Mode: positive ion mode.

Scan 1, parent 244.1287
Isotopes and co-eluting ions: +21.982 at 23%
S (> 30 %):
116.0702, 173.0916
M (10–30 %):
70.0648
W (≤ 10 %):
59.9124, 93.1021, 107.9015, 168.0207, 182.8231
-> [M+H]+ of C10H17N3O4; a weak lead is alanylglycyl-proline, CC(N)C(=O)NCC(=O)N1CCCC1C(=O)O or something close to it. RT 610 s. Collision energy 35.
Peak formulas, by exact mass: 173.0916 = C7H13N2O3+ (C3H5NO lost); 116.0702 = C5H10NO2+; 70.0648 = C4H8N+
Chance of each structure for C10H17N3O4 [M+H]+: 0.61 alanylglycyl-proline, CC(N)C(=O)NCC(=O)N1CCCC1C(=O)O; 0.39 other

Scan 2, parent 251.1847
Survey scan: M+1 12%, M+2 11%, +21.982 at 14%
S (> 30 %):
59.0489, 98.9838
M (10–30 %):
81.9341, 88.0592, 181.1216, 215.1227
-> Tentatively Tetrapropylene glycol, CC(O)COC(C)COC(C)COC(C)CO (C12H26O5, [M+H]+). A better scan would help confirm this. RT 612 s. Collision energy 35.
Peak formulas, by exact mass: 181.1216 = C11H17O2+ (CH10O3 lost); 59.0489 = C3H7O+
Chance of each structure for C12H26O5 [M+H]+: 0.60 Tetrapropylene glycol, CC(O)COC(C)COC(C)COC(C)CO; 0.05 CC(O)COC(C)COCC(C)OCC(C)O; 0.35 other

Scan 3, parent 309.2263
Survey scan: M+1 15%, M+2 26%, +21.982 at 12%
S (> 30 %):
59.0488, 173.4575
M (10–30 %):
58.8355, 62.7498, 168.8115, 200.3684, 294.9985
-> Tentatively PPG (5), CC(O)COC(C)COC(C)COC(C)COC(C)CO (C15H32O6, [M+H]+). Much of the strong signal is not assigned to this ion. RT 612 s. Collision energy 35.

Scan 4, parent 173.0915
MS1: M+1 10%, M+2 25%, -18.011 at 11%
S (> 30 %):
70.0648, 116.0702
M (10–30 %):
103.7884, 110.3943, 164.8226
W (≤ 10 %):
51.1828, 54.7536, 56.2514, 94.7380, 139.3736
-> Likely formula C7H12N2O3 ([M+H]+, ion C7H13N2O3+). Likely class: Carboxylic acids and derivatives. RT 613 s. Collision energy 35.
Peak formulas, by exact mass: 116.0702 = C5H10NO2+ (C2H3NO lost); 70.0648 = C4H8N+
Chance of each structure for C7H12N2O3 [M+H]+: 0.48 Glycyl-L-proline, NCC(=O)N1CCCC1C(=O)O; 0.52 other

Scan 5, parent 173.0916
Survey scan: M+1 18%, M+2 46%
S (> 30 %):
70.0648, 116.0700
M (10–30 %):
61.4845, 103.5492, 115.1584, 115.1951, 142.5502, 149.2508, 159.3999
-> Ion formula C7H13N2O3+; adduct and structure open. Likely class: Carboxylic acids and derivatives. May be an in-source fragment. RT 616 s. Collision energy 35.
Peak formulas, by exact mass: 116.0700 = C5H10NO2+ (C2H3NO lost); 70.0648 = C4H8N+

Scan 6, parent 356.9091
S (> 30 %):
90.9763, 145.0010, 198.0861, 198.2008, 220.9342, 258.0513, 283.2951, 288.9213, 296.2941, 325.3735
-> Reads as inorganic or metal-containing ion. A better scan would help confirm this. RT 616 s. Collision energy 35.

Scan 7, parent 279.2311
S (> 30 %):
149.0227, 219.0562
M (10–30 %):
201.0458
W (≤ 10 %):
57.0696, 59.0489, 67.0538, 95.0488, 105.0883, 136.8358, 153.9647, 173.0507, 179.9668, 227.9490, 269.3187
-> Ion formula C18H31O2+; adduct and structure open. A better scan would help confirm this. Much of the strong signal is not assigned to this ion. The spectrum may be mixed. RT 618 s. Collision energy 35.

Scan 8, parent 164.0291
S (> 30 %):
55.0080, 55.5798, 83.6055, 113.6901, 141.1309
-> Reads as inorganic or metal-containing ion. A better scan would help confirm this. The spectrum may be mixed. RT 619 s. Collision energy 35.

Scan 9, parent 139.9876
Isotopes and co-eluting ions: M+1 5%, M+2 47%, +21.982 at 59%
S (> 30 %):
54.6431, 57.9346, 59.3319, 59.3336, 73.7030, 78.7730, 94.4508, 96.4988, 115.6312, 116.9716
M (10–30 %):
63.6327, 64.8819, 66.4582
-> Reads as inorganic or metal-containing ion. A better scan would help confirm this. RT 620 s. Collision energy 35.

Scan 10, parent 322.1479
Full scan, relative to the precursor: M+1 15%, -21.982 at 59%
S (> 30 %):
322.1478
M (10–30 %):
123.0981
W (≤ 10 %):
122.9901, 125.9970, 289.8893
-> Best ion formula, uncertain: C12H21N5NaO4+. A better scan would help confirm this. RT 621 s. Collision energy 35.

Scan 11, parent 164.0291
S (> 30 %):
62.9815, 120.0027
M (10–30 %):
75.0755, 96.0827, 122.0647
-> Reads as inorganic or metal-containing ion. A better scan would help confirm this. RT 622 s. Collision energy 35.

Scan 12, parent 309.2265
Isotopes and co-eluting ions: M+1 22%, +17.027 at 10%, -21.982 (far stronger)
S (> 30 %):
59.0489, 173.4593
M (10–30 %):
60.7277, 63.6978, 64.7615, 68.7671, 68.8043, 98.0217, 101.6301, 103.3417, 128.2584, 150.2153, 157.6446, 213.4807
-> Best ion formula, uncertain: C15H33O6+. A better scan would help confirm this. Much of the strong signal is not assigned to this ion. RT 622 s. Collision energy 35.

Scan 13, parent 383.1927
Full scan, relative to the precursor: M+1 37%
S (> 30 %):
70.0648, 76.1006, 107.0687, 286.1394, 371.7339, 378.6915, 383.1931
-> Likely formula C17H26N4O6 ([M+H]+, ion C17H27N4O6+). A better scan would help confirm this. RT 623 s. Collision energy 35.
Peak formulas, by exact mass: 383.1931 = precursor; 286.1394 = C12H20N3O5+ (C5H7NO lost); 70.0648 = C4H8N+
Chance of each structure for C17H26N4O6 [M+H]+: 0.16 O=C(O)C1CCCN1C(=O)CNC(=O)C1CC(O)CN1C(=O)C1CCCN1 (in silico); 0.84 other

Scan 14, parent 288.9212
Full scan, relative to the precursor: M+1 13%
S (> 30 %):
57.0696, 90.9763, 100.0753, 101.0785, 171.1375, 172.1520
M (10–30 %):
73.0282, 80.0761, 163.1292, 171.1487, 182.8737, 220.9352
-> Unknown. RT 624 s. Collision energy 35.

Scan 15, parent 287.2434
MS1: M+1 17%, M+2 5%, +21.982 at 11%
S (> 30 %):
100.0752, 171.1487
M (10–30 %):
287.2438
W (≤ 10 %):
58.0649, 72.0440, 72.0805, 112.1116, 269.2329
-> Tentatively N1,N12-Diacetylspermine, CC(=O)NCCCNCCCCNCCCNC(C)=O (C14H30N4O2, [M+H]+). RT 625 s. Collision energy 35.
Peak formulas, by exact mass: 287.2438 = precursor; 171.1487 = C9H19N2O+; 100.0752 = C5H10NO+
Chance of each structure for C14H30N4O2 [M+H]+: 0.66 N1,N12-Diacetylspermine, CC(=O)NCCCNCCCCNCCCNC(C)=O; 0.34 other

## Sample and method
Sample origin: Homo sapiens
Mass spectrometer: Obitrap ID-X Tribrid
Decomposition stage: Fresh
Material: tibial bone
Method: HILIC, positive ESI, metabolomics
Clinical group: deceased body donor
Time: 2-10 days (fresh, pre-placement)
Title: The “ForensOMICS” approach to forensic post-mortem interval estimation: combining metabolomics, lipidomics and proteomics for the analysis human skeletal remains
